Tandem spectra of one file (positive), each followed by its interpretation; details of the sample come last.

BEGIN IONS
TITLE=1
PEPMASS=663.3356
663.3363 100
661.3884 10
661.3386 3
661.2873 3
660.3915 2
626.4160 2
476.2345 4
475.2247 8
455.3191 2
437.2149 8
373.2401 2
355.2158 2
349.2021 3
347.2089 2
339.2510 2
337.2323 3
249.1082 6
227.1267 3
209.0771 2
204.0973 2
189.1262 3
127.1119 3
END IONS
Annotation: Best ion formula, uncertain: C33H52NaO12+. This scan alone may not settle the call. RT = 5.4 min

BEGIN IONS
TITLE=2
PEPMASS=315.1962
315.1950 93 C20H27O3+ precursor
295.2251 7
279.2343 10
277.2192 5
273.1458 5
271.2139 7
228.1480 7
227.1430 13 C16H19O+ (C4H8O2 lost)
213.1232 13
209.1317 5 C16H17+ (C4H10O3 lost)
199.1118 14 C14H15O+ (C6H12O2 lost)
188.1135 14
187.1118 100 C13H15O+ (C7H12O2 lost)
185.1215 5
175.1507 5
171.0810 10 C12H11O+ (C8H16O2 lost)
159.1155 9
157.0999 6 C12H13+ (C8H14O3 lost)
147.0808 10 C10H11O+ (C10H16O2 lost)
145.0620 7
129.0680 9
128.0606 5
END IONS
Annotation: [M+H]+ of C20H26O3; a weak lead is CC(C)c1ccc2c(c1)C(=O)CC1C(C)(C(=O)O)CCCC21C or something close to it. Class: Prenol lipids. (p = 0.58). RT = 5.4 min.
Ranked candidates for C20H26O3 [M+H]+: 0.43 CC(C)c1ccc2c(c1)C(=O)CC1C(C)(C(=O)O)CCCC21C; 0.04 CC(C)c1ccc2c(c1)C(=O)C(O)C1C(C)(C=O)CCCC21C; 0.53 not listed

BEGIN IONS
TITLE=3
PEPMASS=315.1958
315.1955 100 C20H27O3+ precursor
279.2303 2
269.1898 5 C19H25O+ (CH2O2 lost)
227.1430 5 C16H19O+ (C4H8O2 lost)
214.1312 2
213.1252 6
209.1306 3
199.1114 4 C14H15O+ (C6H12O2 lost)
188.1147 6
187.1121 45 C13H15O+ (C7H12O2 lost)
171.0817 5
147.0794 2 C10H11O+ (C10H16O2 lost)
145.0656 3
117.0706 2 C9H9+ (C11H18O3 lost)
END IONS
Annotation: Likely CC(C)c1ccc2c(c1)C(=O)CC1C(C)(C(=O)O)CCCC21C or a close isomer (C20H26O3, [M+H]+). This scan alone may not settle the call. (p = 0.70). RT = 5.5 min.
Ranked candidates for C20H26O3 [M+H]+: 0.38 CC(C)c1ccc2c(c1)C(=O)CC1C(C)(C(=O)O)CCCC21C; 0.04 CC(C)c1ccc2c(c1)C(=O)C(O)C1C(C)(C=O)CCCC21C; 0.58 not listed

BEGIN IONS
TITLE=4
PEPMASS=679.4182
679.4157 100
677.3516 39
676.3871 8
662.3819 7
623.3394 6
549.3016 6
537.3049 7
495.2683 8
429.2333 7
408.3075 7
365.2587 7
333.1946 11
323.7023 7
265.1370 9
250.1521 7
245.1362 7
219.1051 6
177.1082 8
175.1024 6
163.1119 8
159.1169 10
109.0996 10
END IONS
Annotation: Best ion formula, uncertain: C39H60NaO8+. This scan alone may not settle the call. RT = 5.6 min

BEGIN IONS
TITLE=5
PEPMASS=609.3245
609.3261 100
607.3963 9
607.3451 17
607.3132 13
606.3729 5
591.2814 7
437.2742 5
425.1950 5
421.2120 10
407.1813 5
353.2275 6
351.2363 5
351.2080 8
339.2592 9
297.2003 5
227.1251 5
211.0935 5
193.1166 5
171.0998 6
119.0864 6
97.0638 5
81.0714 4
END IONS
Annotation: Best ion formula, uncertain: C30H50NaO11+. Another ion of the same compound would help confirm this. RT = 5.4 min

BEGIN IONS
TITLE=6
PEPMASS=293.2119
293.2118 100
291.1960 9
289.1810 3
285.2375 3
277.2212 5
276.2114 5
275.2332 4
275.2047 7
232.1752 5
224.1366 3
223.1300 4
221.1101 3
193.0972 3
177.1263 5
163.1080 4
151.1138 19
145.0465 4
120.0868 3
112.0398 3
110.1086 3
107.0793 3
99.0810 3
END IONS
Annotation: Composition C18H29O3+; not identified further. This scan alone may not settle the call. RT = 5.4 min

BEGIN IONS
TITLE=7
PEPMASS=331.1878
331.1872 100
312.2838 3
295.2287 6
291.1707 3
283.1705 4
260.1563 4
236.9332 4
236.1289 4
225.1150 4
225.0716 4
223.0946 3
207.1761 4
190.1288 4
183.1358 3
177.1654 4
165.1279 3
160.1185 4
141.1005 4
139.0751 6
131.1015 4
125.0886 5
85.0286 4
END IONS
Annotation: Best ion formula, uncertain: C18H28NaO4+. RT = 5.6 min

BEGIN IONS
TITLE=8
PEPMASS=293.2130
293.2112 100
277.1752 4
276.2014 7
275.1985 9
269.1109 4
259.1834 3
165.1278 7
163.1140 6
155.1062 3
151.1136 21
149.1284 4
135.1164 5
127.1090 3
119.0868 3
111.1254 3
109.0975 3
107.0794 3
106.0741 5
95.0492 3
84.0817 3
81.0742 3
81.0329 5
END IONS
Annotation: Low-mass fragments fit 165.1278 C11H17O+, 95.0492 C6H7O+. Formula: undetermined. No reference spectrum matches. RT = 5.5 min

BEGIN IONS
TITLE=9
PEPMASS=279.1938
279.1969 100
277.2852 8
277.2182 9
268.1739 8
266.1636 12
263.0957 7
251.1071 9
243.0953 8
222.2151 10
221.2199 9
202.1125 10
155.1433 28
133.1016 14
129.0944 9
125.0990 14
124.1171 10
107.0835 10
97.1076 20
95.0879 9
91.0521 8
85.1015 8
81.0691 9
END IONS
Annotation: Low-mass fragments fit 155.1433 C10H19O+, 85.1015 C6H13+, 81.0691 C6H9+. Formula: undetermined. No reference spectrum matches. RT = 5.4 min

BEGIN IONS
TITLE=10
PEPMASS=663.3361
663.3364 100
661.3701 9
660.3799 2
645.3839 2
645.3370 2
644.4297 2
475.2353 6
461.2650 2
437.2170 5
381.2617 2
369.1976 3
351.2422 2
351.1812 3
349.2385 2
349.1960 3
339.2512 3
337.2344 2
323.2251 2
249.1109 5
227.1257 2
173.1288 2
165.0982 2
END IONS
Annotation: Best ion formula, uncertain: C33H52NaO12+. This scan alone may not settle the call. RT = 5.4 min

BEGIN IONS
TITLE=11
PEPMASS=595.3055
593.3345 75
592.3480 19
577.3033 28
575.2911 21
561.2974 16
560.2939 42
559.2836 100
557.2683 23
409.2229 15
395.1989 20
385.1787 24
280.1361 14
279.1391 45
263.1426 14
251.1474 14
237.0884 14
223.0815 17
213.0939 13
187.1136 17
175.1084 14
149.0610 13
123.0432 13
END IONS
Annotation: Best ion formula, uncertain: C38H43O6+. This scan alone may not settle the call. RT = 5.5 min

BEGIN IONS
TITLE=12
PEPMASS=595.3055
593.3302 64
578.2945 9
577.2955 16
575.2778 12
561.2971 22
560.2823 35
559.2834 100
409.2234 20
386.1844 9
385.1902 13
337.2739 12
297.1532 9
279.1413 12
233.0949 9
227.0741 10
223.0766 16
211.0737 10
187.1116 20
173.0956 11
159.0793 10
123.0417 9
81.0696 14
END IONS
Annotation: Best ion formula, uncertain: C38H43O6+. This scan alone may not settle the call. RT = 5.5 min

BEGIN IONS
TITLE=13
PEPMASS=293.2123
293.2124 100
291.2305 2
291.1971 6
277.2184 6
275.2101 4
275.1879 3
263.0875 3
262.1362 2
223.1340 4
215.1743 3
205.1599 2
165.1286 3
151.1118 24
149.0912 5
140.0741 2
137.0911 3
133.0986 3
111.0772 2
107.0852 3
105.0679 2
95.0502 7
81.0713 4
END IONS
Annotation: Low-mass fragments fit 151.1118 C10H15O+, 107.0852 C8H11+. Formula: undetermined. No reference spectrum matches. RT = 5.4 min

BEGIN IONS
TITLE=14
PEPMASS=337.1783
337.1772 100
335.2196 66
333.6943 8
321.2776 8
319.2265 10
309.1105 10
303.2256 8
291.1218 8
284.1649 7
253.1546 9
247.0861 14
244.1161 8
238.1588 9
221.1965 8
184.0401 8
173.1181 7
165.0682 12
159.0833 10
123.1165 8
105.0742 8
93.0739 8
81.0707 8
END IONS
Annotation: Best ion formula, uncertain: C20H26NaO3+. Another ion of the same compound would help confirm this. RT = 5.5 min

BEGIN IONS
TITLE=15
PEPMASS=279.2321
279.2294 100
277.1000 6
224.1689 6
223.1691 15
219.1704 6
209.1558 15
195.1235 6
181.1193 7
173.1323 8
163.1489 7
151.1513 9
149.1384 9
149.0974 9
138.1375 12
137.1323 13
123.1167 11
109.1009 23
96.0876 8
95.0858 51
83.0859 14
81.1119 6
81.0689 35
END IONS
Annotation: Precursor loses C4H8 to 223.1691. Low-mass fragments fit 137.1323 C10H17+, 123.1167 C9H15+, 109.1009 C8H13+, 95.0858 C7H11+, 83.0859 C6H11+. Formula: undetermined. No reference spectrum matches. RT = 5.7 min

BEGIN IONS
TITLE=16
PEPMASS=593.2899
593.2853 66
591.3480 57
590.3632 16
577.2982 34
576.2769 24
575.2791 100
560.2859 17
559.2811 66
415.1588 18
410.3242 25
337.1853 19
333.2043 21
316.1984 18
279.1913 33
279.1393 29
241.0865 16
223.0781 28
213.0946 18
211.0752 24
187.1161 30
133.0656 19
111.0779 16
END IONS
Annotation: Precursor loses H2O to 575.2791. Formula: undetermined. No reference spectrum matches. RT = 5.5 min

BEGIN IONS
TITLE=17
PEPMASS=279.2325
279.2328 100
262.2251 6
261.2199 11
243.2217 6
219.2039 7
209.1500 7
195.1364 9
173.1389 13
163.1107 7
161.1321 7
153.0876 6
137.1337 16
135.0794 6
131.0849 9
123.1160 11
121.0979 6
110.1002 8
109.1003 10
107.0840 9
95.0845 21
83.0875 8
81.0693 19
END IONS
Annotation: Composition C18H31O2+; not identified further. RT = 5.7 min

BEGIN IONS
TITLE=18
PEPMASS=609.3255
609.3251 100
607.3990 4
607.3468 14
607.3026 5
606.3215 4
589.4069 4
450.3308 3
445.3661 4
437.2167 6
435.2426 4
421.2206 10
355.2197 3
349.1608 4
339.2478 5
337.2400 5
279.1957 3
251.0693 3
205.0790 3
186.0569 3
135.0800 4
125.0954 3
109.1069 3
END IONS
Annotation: Best ion formula, uncertain: C30H50NaO11+. Another ion of the same compound would help confirm this. RT = 5.4 min

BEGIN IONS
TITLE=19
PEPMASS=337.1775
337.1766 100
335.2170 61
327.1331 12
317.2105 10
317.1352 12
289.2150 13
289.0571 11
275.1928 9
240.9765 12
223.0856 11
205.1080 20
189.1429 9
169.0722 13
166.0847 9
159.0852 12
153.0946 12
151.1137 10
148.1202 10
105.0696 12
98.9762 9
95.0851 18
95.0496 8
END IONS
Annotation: Composition C20H26NaO3+; not identified further. Another ion of the same compound would help confirm this. RT = 5.5 min

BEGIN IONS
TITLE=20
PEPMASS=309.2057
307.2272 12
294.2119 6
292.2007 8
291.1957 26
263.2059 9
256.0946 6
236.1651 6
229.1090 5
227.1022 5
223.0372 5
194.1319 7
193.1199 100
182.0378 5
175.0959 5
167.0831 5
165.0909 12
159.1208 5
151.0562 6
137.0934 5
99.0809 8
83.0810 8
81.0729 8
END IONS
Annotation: Composition C18H29O4+; not identified further. Much of the strong signal is not assigned to this ion. RT = 5.6 min

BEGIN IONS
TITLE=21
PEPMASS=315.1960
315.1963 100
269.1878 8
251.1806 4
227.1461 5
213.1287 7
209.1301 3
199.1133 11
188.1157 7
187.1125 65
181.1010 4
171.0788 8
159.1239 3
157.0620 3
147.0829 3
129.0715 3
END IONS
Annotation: Composition C20H27O3+; not identified further. This scan alone may not settle the call. RT = 5.5 min

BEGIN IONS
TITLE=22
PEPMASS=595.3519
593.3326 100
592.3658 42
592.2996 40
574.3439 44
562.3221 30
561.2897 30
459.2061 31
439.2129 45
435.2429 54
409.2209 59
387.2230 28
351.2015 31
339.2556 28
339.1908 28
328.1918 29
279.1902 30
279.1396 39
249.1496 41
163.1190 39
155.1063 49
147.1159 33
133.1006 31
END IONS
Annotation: Low-mass fragments fit 155.1063 C9H15O2+, 147.1159 C11H15+, 133.1006 C10H13+. Formula: undetermined. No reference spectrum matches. RT = 5.4 min
